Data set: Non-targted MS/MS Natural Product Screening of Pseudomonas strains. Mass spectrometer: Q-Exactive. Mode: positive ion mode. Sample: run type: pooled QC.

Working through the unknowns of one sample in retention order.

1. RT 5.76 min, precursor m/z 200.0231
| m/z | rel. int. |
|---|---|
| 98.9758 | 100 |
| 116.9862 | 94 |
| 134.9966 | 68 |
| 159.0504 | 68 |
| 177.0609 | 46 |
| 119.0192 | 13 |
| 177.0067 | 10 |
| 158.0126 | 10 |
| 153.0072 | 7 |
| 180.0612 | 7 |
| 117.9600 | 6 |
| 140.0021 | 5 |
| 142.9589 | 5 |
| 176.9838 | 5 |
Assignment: Reads as calcium adduct ion (CaC6H10NO4+). Confidence 0.93.

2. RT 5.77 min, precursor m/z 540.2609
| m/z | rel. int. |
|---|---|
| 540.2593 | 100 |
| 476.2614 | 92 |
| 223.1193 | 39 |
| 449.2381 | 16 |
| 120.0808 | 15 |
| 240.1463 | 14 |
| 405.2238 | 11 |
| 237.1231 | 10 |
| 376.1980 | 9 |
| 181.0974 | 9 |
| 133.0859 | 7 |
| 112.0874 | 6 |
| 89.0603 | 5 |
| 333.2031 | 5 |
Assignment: Fragments with one fitting formula: 120.0808 C8H10N+, 112.0874 C5H10N3+, 89.0603 C4H9O2+. Commonly read as 120.0808 (phenylalanine immonium), though other structures fit.

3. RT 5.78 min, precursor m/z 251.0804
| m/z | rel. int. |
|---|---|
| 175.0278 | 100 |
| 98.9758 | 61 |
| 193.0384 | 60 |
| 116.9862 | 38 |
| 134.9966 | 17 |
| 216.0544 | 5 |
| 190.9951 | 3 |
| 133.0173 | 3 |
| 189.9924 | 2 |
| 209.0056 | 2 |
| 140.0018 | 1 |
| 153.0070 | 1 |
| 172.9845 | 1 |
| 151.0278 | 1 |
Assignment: Reads as calcium adduct ion (CaC8H19O6+). Confidence 0.81.

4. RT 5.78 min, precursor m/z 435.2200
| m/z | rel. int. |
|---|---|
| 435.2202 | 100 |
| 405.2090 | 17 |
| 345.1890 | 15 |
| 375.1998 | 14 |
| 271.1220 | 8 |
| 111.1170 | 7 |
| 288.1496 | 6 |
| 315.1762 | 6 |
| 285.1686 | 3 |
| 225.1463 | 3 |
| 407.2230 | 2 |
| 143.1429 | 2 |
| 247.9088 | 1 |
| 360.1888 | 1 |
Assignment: Likely formula C18H36O10 ([M+Na]+, ion C18H36NaO10+). Confidence 0.83.

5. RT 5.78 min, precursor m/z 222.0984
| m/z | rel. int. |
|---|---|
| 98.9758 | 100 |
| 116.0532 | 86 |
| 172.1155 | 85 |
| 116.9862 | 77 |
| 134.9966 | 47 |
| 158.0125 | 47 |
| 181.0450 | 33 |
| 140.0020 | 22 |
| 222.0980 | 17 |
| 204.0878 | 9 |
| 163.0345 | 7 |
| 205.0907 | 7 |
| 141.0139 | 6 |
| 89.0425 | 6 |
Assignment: Best ion formula, uncertain: C9H20NOS2+. This scan alone may not settle the call. Much of the strong signal is not assigned to this ion.

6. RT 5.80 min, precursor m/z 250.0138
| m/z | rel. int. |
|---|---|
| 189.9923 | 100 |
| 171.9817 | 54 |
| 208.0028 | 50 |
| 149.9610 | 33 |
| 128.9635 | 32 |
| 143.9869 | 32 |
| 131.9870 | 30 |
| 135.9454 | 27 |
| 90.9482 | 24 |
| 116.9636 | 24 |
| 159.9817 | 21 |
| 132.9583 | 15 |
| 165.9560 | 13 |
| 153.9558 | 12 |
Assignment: Reads as inorganic or metal-containing ion. Confidence 0.65.

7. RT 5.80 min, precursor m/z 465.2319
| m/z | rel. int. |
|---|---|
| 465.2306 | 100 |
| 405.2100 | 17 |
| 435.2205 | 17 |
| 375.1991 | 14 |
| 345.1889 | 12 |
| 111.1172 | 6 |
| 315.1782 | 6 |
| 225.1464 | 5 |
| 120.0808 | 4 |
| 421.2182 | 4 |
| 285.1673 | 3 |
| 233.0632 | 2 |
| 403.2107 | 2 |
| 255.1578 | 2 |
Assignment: Fragments with one fitting formula: 120.0808 C8H10N+, 111.1172 C8H15+. Commonly read as 120.0808 (phenylalanine immonium), though other structures fit.

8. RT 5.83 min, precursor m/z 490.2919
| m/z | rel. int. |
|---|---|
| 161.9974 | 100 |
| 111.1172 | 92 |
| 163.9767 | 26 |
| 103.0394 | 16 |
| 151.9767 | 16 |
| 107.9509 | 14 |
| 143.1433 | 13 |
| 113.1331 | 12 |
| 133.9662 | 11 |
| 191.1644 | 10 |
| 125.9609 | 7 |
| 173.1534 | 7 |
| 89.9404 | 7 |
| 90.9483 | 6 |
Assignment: Fragments with one fitting formula: 143.1433 C9H19O+, 111.1172 C8H15+, 103.0394 C4H7O3+.

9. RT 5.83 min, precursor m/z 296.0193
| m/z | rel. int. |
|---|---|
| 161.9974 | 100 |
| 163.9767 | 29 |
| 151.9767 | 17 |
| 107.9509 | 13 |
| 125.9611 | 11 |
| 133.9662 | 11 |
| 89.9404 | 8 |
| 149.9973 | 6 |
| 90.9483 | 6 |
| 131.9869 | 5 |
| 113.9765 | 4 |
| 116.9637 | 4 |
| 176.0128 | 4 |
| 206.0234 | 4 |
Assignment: Reads as inorganic or metal-containing ion. Confidence 0.80.

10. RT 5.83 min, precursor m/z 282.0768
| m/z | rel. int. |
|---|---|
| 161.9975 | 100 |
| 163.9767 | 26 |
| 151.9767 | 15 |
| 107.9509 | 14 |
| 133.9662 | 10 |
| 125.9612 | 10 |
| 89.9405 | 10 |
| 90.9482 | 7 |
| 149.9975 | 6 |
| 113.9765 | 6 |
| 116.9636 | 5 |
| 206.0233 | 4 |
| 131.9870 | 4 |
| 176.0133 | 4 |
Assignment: Reads as iron adduct ion (FeC9H22O6+). Confidence 0.93.

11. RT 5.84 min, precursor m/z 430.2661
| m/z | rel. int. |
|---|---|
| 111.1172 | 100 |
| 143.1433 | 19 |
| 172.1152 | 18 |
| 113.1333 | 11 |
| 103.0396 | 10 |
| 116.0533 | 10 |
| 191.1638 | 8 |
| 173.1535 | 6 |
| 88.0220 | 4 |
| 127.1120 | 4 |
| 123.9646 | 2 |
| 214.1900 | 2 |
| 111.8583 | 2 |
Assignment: Best ion formula, uncertain: C18H40NO10+. This ion alone may not settle the call. Confidence 0.79.

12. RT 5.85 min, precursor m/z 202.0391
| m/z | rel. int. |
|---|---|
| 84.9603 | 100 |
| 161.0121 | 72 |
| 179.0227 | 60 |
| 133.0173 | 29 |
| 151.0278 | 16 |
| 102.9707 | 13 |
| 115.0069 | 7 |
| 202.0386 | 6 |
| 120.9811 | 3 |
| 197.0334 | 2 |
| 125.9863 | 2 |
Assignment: Reads as calcium adduct ion (CaC6H12NO4+). Confidence 0.94.

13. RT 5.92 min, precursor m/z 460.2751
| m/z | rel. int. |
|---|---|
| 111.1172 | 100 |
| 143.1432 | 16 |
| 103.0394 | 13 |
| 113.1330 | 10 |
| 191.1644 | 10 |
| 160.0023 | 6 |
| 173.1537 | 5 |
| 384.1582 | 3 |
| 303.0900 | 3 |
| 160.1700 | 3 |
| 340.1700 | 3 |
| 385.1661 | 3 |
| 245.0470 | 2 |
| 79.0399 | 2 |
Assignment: Fragments with one fitting formula: 143.1432 C9H19O+, 111.1172 C8H15+, 103.0394 C4H7O3+.

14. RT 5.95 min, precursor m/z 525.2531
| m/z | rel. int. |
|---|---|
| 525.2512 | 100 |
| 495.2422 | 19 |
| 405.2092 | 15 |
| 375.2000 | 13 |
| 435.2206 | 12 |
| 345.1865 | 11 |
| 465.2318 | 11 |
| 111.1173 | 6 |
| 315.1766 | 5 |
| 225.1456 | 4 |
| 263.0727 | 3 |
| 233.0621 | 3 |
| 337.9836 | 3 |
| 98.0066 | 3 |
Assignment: Mass differences fit CH2O to 495.2422, C2H4O2 to 465.2318. Fragments with one fitting formula: 111.1173 C8H15+.

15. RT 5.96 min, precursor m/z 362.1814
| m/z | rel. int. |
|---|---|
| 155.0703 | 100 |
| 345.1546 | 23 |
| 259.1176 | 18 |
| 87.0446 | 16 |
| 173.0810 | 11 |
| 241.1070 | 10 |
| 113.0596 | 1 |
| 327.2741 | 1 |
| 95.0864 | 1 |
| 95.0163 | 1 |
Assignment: [M+NH4]+ of C16H24O8; best candidate, uncertain: CC1CC(=O)OC(C)CC(=O)OC(C)CC(=O)OC(C)CC(=O)O1. Confidence 0.60.
Candidates for C16H24O8 [M+NH4]+, with the chance of each: CC1CC(=O)OC(C)CC(=O)OC(C)CC(=O)OC(C)CC(=O)O1 0.60; not listed 0.40

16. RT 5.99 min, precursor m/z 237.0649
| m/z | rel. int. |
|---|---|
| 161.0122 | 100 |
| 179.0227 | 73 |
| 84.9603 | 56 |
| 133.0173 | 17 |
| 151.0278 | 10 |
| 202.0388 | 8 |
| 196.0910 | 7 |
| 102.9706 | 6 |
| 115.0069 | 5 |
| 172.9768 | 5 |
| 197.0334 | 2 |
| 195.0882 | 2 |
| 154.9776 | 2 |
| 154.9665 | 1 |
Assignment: Reads as calcium adduct ion (CaC7H17O6+). Confidence 0.95.

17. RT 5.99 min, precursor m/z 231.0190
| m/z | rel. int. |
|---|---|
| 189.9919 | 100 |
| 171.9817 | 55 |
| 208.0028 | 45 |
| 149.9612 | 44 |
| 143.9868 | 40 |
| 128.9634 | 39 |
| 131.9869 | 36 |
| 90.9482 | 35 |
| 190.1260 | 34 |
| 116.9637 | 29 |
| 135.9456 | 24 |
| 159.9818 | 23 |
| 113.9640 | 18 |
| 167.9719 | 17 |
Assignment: Reads as inorganic or metal-containing ion. Confidence 0.80.

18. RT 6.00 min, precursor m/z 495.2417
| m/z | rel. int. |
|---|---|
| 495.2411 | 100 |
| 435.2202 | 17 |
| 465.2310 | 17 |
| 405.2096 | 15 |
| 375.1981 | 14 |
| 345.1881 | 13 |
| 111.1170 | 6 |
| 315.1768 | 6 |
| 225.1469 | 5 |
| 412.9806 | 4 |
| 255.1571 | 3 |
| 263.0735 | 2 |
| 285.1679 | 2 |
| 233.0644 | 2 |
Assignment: Mass differences fit CH2O to 465.2310, C2H4O2 to 435.2202. Fragments with one fitting formula: 111.1170 C8H15+.

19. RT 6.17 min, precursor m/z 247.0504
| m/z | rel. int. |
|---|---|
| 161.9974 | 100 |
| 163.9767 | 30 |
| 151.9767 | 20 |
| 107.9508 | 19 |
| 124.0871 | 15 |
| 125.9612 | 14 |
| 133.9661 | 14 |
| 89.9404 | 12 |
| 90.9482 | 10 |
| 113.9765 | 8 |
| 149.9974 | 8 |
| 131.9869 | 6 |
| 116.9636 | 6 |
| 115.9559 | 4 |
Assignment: Reads as inorganic or metal-containing ion. Confidence 0.80.

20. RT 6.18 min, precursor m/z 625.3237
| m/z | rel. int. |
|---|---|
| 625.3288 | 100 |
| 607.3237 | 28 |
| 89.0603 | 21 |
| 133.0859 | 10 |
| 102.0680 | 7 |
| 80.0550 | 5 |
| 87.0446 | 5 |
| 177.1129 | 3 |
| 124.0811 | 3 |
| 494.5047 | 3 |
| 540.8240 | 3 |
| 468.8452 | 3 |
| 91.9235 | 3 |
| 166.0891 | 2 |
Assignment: Fragments with one fitting formula: 89.0603 C4H9O2+, 87.0446 C4H7O2+. Commonly read as 89.0603 (polyethylene glycol unit), though other structures fit.

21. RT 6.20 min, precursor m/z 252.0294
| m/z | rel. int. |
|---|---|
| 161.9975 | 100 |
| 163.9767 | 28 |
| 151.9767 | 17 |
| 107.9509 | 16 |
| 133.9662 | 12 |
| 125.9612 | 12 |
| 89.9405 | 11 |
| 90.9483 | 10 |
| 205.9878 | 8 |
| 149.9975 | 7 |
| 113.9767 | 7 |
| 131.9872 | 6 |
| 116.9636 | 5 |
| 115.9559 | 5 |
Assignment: Reads as inorganic or metal-containing ion. Confidence 0.80.

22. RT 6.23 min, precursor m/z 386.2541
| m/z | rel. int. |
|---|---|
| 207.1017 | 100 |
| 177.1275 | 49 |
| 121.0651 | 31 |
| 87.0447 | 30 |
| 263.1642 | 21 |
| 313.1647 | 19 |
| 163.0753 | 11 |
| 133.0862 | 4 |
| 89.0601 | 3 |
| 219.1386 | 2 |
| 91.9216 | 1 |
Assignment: Likely Cc1cc(CCC(=O)OCCOCCOCCO)cc(C(C)(C)C)c1O (C20H32O6, [M+NH4]+). Confidence 0.80.
Candidates for C20H32O6 [M+NH4]+, with the chance of each: Cc1cc(CCC(=O)OCCOCCOCCO)cc(C(C)(C)C)c1O 0.80; not listed 0.20

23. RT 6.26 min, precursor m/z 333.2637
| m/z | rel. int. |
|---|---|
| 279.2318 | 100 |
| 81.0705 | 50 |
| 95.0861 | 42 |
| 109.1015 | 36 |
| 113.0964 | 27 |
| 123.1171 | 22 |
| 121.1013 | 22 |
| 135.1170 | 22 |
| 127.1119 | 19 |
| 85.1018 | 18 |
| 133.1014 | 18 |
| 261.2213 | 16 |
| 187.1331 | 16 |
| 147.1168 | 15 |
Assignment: Likely formula C18H36O5 ([M+H]+, ion C18H37O5+). Likely class: Fatty Acyls. Confidence 1.00.
Candidates for C18H36O5 [M+H]+, with the chance of each: 9,11,12-trihydroxyoctadecanoic acid, CCCCCCC(O)C(O)CC(O)CCCCCCCC(=O)O 0.09; 10,11,12-trihydroxyoctadecanoic acid, CCCCCCC(O)C(O)C(O)CCCCCCCCC(=O)O 0.06; 9,10,12-trihydroxyoctadecanoic acid, CCCCCCC(O)CC(O)C(O)CCCCCCCC(=O)O 0.05; not listed 0.80

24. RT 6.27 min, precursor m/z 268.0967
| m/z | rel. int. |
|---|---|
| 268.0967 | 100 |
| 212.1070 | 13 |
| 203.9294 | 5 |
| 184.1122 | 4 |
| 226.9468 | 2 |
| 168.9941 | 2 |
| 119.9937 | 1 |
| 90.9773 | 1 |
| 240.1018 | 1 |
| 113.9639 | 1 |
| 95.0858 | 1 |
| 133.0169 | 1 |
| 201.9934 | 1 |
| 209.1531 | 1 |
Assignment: Best ion formula, uncertain: C16H14NO3+. The call may need more than this one scan. Confidence 0.65.
Candidates for C16H15NO4 [M+H-H2O]+, with the chance of each: Coumarin 343, O=C(O)c1cc2cc3c4c(c2oc1=O)CCCN4CCC3 0.30; not listed 0.70

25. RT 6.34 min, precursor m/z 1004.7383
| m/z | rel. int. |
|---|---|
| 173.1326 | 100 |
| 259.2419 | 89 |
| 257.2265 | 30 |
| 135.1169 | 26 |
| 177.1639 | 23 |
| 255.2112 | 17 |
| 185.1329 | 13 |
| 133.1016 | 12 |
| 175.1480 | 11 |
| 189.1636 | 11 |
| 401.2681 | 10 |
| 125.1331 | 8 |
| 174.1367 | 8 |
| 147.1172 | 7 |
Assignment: Best ion formula, uncertain: C65H98NO7+. Confidence 0.54.

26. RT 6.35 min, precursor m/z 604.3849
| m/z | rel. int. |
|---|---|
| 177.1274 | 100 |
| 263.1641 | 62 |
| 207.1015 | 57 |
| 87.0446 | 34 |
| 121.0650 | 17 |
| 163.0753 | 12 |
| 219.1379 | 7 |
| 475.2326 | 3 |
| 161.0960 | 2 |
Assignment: [M+NH4]+ of C34H50O8; best candidate, uncertain: Cc1cc(CCC(=O)OCCOCCOCCOC(=O)CCc2cc(C)c(O)c(C(C)(C)C)c2)cc(C(C)(C)C)c1O. Confidence 0.66.
Candidates for C34H50O8 [M+NH4]+, with the chance of each: Cc1cc(CCC(=O)OCCOCCOCCOC(=O)CCc2cc(C)c(O)c(C(C)(C)C)c2)cc(C(C)(C)C)c1O 0.66; not listed 0.34

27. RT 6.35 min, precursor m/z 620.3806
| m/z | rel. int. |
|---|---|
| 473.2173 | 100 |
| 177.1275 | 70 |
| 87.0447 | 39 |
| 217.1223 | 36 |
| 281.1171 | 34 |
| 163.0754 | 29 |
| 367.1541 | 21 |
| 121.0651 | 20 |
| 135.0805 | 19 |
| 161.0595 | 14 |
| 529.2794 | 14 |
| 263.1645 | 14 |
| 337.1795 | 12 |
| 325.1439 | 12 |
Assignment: Likely formula C34H50O9 ([M+NH4]+, ion C34H54NO9+). Confidence 0.76.

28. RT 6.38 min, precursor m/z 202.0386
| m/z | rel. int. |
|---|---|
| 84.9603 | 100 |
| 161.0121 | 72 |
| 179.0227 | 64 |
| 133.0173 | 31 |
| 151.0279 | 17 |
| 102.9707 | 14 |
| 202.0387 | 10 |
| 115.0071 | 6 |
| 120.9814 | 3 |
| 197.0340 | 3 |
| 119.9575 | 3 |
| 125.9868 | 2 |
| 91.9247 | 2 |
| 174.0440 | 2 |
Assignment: Reads as calcium adduct ion (CaC6H12NO4+). Confidence 0.94.

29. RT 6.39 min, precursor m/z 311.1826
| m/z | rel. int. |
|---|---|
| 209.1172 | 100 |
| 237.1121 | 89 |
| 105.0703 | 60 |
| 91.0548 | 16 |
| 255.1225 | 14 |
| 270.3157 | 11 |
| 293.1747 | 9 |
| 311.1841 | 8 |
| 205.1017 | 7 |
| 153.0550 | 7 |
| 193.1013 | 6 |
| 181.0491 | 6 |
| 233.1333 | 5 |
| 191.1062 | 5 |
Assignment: Fragments with one fitting formula: 105.0703 C8H9+, 91.0548 C7H7+. Commonly read as 91.0548 (benzyl or tropylium), though other structures fit.
